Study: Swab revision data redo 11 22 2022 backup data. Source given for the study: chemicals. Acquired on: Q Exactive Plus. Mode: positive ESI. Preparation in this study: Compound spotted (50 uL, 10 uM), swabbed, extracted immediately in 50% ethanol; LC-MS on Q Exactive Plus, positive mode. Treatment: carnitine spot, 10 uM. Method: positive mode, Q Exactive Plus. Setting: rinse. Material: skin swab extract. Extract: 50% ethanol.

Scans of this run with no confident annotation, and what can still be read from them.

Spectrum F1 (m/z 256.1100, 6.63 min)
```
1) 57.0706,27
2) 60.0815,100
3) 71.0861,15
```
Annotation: Best ion formula, uncertain: C13H19ClNO2+. (p = 0.68).
Peak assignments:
- 57.0706 C4H9+
- 60.0815 C3H10N+
- 71.0861 C5H11+

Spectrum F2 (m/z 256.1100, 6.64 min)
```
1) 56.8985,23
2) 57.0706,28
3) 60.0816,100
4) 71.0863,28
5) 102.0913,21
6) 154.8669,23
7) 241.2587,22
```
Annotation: Best ion formula, uncertain: C13H19ClNO2+. This scan alone may not settle the call. (p = 0.83).
Peak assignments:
- 57.0706 C4H9+
- 60.0816 C3H10N+
- 71.0863 C5H11+
- 102.0913 C5H12NO+
Candidates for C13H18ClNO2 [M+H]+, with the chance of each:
- Alaproclate, CC(N)C(=O)OC(C)(C)Cc1ccc(Cl)cc1: 23%
- none of these: 77%

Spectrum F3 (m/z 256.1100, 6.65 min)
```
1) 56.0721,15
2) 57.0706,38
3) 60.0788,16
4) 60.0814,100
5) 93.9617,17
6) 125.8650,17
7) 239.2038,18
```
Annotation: Likely formula C13H18ClNO2 ([M+H]+, ion C13H19ClNO2+). This scan alone may not settle the call. (p = 0.70).
Peak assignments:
- 57.0706 C4H9+
- 60.0814 C3H10N+
Candidates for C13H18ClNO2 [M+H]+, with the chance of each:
- Alaproclate, CC(N)C(=O)OC(C)(C)Cc1ccc(Cl)cc1: 26%
- none of these: 74%

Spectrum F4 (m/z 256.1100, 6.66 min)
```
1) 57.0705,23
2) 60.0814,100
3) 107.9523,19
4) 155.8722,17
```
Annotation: Best ion formula, uncertain: C13H19ClNO2+. (p = 0.50).
Peak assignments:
- 57.0705 C4H9+
- 60.0814 C3H10N+

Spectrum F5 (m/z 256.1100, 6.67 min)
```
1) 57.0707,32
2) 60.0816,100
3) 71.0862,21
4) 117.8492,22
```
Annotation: Best ion formula, uncertain: C13H19ClNO2+. (p = 0.59).
Peak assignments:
- 57.0707 C4H9+
- 60.0816 C3H10N+
- 71.0862 C5H11+

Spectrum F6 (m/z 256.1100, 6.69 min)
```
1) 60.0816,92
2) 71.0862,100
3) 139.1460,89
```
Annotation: Best ion formula, uncertain: C13H19ClNO2+. (p = 0.50).
Peak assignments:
- 60.0816 C3H10N+
- 71.0862 C5H11+
Candidates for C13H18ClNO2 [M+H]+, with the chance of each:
- N-(5-chloro-2-methoxyphenyl)-2-methylpentanamide, CCCC(C)C(=O)Nc1cc(Cl)ccc1OC: 12%
- none of these: 88%

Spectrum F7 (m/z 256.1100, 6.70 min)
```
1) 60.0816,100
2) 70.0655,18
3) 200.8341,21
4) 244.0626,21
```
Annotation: Best ion formula, uncertain: C13H19ClNO2+. (p = 0.68).
Peak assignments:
- 60.0816 C3H10N+
- 70.0655 C4H8N+

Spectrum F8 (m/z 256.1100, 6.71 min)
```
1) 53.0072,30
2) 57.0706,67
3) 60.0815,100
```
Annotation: Best ion formula, uncertain: C13H19ClNO2+. This scan alone may not settle the call. (p = 0.86).
Peak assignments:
- 57.0706 C4H9+
- 60.0815 C3H10N+

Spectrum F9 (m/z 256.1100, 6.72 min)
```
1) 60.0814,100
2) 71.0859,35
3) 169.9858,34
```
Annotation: Best ion formula, uncertain: C13H19ClNO2+. (p = 0.54).
Peak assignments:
- 60.0814 C3H10N+
- 71.0859 C5H11+
Candidates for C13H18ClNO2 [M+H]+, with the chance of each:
- Alaproclate, CC(N)C(=O)OC(C)(C)Cc1ccc(Cl)cc1: 26%
- none of these: 74%

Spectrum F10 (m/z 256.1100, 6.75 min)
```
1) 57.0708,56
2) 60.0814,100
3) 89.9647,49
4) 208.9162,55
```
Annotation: Best ion formula, uncertain: C13H19ClNO2+. (p = 0.55).
Peak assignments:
- 57.0708 C4H9+
- 60.0814 C3H10N+

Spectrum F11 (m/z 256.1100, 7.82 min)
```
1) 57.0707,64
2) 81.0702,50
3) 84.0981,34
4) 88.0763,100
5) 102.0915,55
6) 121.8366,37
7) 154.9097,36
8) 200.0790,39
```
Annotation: Best ion formula, uncertain: C13H19ClNO2+. This scan alone may not settle the call. (p = 0.76).
Peak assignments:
- 57.0707 C4H9+
- 81.0702 C6H9+
- 88.0763 C4H10NO+
- 102.0915 C5H12NO+

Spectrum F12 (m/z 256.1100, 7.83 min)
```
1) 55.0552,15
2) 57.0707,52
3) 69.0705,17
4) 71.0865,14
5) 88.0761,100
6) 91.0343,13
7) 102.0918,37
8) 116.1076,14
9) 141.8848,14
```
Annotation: Best ion formula, uncertain: C13H19ClNO2+. This scan alone may not settle the call. (p = 0.83).
Peak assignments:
- 55.0552 C4H7+
- 57.0707 C4H9+
- 69.0705 C5H9+
- 71.0865 C5H11+
- 88.0761 C4H10NO+
- 102.0918 C5H12NO+
- 116.1076 C6H14NO+

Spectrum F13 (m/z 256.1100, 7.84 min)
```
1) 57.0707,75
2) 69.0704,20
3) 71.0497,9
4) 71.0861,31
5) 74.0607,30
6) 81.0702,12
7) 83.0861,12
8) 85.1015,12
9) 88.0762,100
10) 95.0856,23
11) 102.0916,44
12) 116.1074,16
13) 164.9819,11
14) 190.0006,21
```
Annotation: Likely formula C13H18ClNO2 ([M+H]+, ion C13H19ClNO2+). This scan alone may not settle the call. (p = 0.70).
Peak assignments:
- 57.0707 C4H9+
- 69.0704 C5H9+
- 71.0497 C4H7O+
- 71.0861 C5H11+
- 74.0607 C3H8NO+
- 81.0702 C6H9+
- 83.0861 C6H11+
- 85.1015 C6H13+
- 88.0762 C4H10NO+
- 95.0856 C7H11+
- 102.0916 C5H12NO+
- 116.1074 C6H14NO+

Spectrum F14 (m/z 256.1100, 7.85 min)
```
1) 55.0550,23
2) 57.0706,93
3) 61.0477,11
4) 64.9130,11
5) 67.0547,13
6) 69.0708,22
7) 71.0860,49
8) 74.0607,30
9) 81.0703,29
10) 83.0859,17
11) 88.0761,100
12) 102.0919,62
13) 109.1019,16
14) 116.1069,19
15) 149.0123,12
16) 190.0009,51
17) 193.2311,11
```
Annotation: Likely formula C13H18ClNO2 ([M+H]+, ion C13H19ClNO2+). This scan alone may not settle the call. (p = 0.71).
Peak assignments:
- 55.0550 C4H7+
- 57.0706 C4H9+
- 67.0547 C5H7+
- 69.0708 C5H9+
- 71.0860 C5H11+
- 74.0607 C3H8NO+
- 81.0703 C6H9+
- 83.0859 C6H11+
- 88.0761 C4H10NO+
- 102.0919 C5H12NO+
- 109.1019 C8H13+
- 116.1069 C6H14NO+

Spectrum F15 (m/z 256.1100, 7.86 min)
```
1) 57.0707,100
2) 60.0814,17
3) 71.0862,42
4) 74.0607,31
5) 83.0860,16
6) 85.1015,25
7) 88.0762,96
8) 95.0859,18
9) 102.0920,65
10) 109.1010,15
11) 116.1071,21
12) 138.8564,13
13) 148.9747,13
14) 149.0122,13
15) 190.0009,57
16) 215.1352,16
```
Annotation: Likely formula C13H18ClNO2 ([M+H]+, ion C13H19ClNO2+). This scan alone may not settle the call. (p = 0.71).
Peak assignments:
- 57.0707 C4H9+
- 60.0814 C3H10N+
- 71.0862 C5H11+
- 74.0607 C3H8NO+
- 83.0860 C6H11+
- 85.1015 C6H13+
- 88.0762 C4H10NO+
- 95.0859 C7H11+
- 102.0920 C5H12NO+
- 109.1010 C8H13+
- 116.1071 C6H14NO+

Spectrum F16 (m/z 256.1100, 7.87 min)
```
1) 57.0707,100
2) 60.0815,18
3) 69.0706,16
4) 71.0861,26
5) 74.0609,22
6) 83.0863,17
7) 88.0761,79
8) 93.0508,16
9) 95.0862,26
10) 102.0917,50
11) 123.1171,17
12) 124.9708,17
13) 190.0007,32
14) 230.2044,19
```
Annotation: Likely formula C13H18ClNO2 ([M+H]+, ion C13H19ClNO2+). This scan alone may not settle the call. (p = 0.72).
Peak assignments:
- 57.0707 C4H9+
- 60.0815 C3H10N+
- 69.0706 C5H9+
- 71.0861 C5H11+
- 74.0609 C3H8NO+
- 83.0863 C6H11+
- 88.0761 C4H10NO+
- 95.0862 C7H11+
- 102.0917 C5H12NO+
- 123.1171 C9H15+
